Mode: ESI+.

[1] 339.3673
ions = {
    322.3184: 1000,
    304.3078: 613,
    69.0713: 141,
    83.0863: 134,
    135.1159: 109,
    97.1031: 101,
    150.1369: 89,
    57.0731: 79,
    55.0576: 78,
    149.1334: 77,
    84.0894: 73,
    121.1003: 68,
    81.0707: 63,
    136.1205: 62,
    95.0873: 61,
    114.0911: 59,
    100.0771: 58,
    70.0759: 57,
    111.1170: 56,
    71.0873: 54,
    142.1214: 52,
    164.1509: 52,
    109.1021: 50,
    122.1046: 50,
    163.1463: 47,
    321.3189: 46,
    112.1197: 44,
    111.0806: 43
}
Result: By mass alone: 111.1170 C8H15+, 109.1021 C8H13+, 83.0863 C6H11+, 81.0707 C6H9+. Elutes at 4.5 min.

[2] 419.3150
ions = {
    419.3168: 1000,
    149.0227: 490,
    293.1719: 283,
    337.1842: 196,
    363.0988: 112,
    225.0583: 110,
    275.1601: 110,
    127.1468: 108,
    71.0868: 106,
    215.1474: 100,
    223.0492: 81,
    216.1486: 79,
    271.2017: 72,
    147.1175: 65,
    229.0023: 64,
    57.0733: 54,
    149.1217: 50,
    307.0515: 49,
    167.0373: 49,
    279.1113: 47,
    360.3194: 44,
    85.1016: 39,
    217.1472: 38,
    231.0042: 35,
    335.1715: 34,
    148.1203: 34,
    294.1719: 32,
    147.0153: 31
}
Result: Ion C26H43O4+, likely [M+H]+ of C26H42O4; structure open. Elutes at 4.5 min.

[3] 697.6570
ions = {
    360.3234: (1000, "C22H43NNaO+"),
    514.4478: 285,
    638.4498: 224,
    638.4116: 130,
    184.0729: 121,
    697.6515: (98, "C44H86N2NaO2+ precursor"),
    580.5336: 97,
    582.5472: 69,
    637.4314: 58,
    637.4592: 58,
    414.2933: 47,
    667.3848: 44,
    360.3509: 33,
    415.2965: 23
}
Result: Best ion formula, uncertain: C44H86N2NaO2+. Elutes at 4.5 min.

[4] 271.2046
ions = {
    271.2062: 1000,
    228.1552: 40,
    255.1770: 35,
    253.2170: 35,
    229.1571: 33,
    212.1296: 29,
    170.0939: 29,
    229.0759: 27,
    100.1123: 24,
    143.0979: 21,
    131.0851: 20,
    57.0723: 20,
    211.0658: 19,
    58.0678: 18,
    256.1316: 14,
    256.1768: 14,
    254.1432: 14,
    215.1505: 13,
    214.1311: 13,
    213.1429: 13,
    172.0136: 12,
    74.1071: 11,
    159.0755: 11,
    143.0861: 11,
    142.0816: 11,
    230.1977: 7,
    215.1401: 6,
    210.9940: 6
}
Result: Precursor loses C3H6 to 229.1571. By mass alone: 143.0861 C11H11+, 131.0851 C10H11+. Elutes at 4.6 min.

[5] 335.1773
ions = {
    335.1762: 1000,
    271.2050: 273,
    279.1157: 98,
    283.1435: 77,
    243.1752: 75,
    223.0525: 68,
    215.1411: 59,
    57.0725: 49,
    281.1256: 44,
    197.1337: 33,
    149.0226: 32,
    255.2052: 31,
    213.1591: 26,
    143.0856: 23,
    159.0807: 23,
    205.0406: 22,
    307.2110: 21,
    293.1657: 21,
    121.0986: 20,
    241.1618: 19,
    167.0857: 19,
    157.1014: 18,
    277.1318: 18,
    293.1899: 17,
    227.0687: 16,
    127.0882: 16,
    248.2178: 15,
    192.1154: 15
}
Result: Best ion formula, uncertain: C19H28O3P+. May be an in-source fragment. Elutes at 4.6 min.

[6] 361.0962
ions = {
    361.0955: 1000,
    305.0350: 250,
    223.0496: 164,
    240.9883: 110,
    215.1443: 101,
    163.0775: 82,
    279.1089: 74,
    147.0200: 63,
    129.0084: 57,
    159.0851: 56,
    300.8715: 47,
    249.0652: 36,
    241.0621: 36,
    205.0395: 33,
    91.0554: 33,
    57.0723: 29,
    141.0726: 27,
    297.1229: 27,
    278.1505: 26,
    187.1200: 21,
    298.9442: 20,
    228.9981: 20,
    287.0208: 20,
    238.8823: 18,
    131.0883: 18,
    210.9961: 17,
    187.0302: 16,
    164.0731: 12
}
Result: Best ion formula, uncertain: C15H23O6P2+. May be an in-source fragment. Elutes at 4.6 min.

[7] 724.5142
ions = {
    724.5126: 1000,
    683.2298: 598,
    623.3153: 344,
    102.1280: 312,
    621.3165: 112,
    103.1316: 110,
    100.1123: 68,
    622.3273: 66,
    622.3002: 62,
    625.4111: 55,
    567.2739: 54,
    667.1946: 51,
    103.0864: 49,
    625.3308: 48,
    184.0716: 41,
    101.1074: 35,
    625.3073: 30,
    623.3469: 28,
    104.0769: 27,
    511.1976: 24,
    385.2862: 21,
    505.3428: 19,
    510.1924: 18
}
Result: By mass alone: 103.0864 C4H11N2O+, 102.1280 C6H16N+, 101.1074 C5H13N2+, 100.1123 C6H14N+. Elutes at 4.6 min.

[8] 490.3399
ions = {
    473.3160: (1000, "C29H46O3P+"),
    100.1130: 693,
    417.2522: 447,
    361.1968: 410,
    305.1272: 176,
    490.3433: (112, "C29H49NO3P+ precursor"),
    83.0914: 98,
    249.0671: (54, "C13H14O3P+"),
    391.2768: 41,
    391.3107: 36
}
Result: Best ion formula, uncertain: C29H49NO3P+. Elutes at 4.6 min.

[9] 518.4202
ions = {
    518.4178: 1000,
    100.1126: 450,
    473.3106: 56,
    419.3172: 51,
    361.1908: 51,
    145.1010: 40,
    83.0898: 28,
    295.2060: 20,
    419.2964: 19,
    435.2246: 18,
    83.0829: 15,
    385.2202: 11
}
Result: By mass alone: 145.1010 C11H13+, 100.1126 C6H14N+. Tentative formulas, best first: C32H56NO4+ (45% of fragment height). Elutes at 4.6 min.

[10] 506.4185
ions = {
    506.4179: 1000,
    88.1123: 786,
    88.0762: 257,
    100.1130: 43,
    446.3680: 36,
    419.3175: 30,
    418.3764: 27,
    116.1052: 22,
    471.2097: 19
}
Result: Tentative formulas, best first: C31H56NO4+ (57% of fragment height). Under C31H56NO4+: peaks explained: 100.1130 C6H14N+, 88.1123 C5H14N+, 88.0762 C4H10NO+. Elutes at 4.8 min.

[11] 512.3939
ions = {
    435.3470: (1000, "C27H47O4+"),
    327.2054: (824, "C17H29NO5+•"),
    419.3527: (732, "C27H47O3+"),
    407.3500: (655, "C26H47O3+"),
    495.3677: (583, "C29H51O6+"),
    375.3311: 577,
    391.3528: 380,
    417.3342: (341, "C27H45O3+"),
    449.3528: (325, "C27H47NO4+•"),
    495.3864: 289,
    477.3618: 283,
    421.3694: (272, "C27H49O3+"),
    133.0863: 226,
    379.3546: (222, "C25H47O2+"),
    141.0534: 168,
    381.3353: (158, "C24H45O3+"),
    89.0608: 135,
    389.3359: 125,
    177.1184: 120,
    177.0913: (113, "C11H13O2+"),
    221.1367: 102,
    413.2728: 97,
    177.1066: 92,
    399.3316: 79,
    456.2814: 68,
    283.1765: 67,
    99.0430: 66,
    391.3226: (63, "C25H43O3+")
}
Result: Composition C29H54NO6+; not identified further. A better scan would help confirm this. Elutes at 4.8 min.

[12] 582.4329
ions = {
    565.4100: (1000, "C33H57O7+"),
    413.3254: (990, "C24H45O5+"),
    431.3367: (576, "C24H47O6+"),
    582.4387: (538, "C33H60NO7+ precursor"),
    547.3991: (167, "C33H55O6+"),
    129.0548: (83, "C6H9O3+"),
    147.0657: (71, "C6H11O4+"),
    565.2498: 62,
    267.2665: (53, "C18H35O+"),
    88.1127: 46,
    88.0766: 39,
    529.4814: 35,
    119.0856: 29,
    111.0447: 27,
    546.4850: 21,
    415.3269: 21
}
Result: Best ion formula, uncertain: C33H60NO7+. Elutes at 4.9 min.

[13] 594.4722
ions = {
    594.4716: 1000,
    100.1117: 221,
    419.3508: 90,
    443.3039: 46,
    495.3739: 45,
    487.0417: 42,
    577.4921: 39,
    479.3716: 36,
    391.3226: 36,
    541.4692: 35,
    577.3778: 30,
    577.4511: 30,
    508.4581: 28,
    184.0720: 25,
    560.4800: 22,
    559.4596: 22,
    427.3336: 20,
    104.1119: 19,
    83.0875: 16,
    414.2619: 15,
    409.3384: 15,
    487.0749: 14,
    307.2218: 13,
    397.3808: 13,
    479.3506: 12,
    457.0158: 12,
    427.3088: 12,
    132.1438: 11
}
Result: By mass alone: 100.1117 C6H14N+. Tentative formulas, best first: C35H64NO6+ (49% of fragment height). Elutes at 4.9 min.

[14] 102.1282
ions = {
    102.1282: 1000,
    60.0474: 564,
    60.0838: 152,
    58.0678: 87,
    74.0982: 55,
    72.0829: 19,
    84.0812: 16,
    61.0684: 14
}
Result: Best ion formula, uncertain: C6H16N+. Elutes at 4.9 min.

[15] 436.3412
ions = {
    436.3430: (1000, "C26H46NO4+ precursor"),
    149.0229: (562, "C8H5O3+"),
    391.2836: (559, "C24H39O4+"),
    419.3160: (295, "C26H43O4+"),
    275.1640: 135,
    167.0299: 98,
    71.0878: 64,
    261.1463: 53,
    57.0724: 37,
    127.1501: 27,
    113.1311: 23,
    279.1606: (23, "C16H23O4+"),
    353.1782: 21,
    295.2123: 14,
    279.1457: 14,
    121.0290: 12,
    113.1450: 12
}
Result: Likely Diisononyl phthalate, CC(C)CCCCCCOC(=O)c1ccccc1C(=O)OCCCCCCC(C)C or a close isomer (C26H42O4, [M+NH4]+). Likely class: Benzene and substituted derivatives. Elutes at 4.9 min.
Chance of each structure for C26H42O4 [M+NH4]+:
Diisononyl phthalate, CC(C)CCCCCCOC(=O)c1ccccc1C(=O)OCCCCCCC(C)C, p=76%
Bis(3,5,5-trimethylhexyl) phthalate, CC(CCOC(=O)c1ccccc1C(=O)OCCC(C)CC(C)(C)C)CC(C)(C)C, p=6%
Dinonyl phthalate, CCCCCCCCCOC(=O)c1ccccc1C(=O)OCCCCCCCCC, p=3%
none of these, p=15%

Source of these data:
Sample origin: Homo sapiens
Method: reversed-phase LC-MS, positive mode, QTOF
Material: plasma
Clinical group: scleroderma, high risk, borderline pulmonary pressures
Treatment: rest
Study: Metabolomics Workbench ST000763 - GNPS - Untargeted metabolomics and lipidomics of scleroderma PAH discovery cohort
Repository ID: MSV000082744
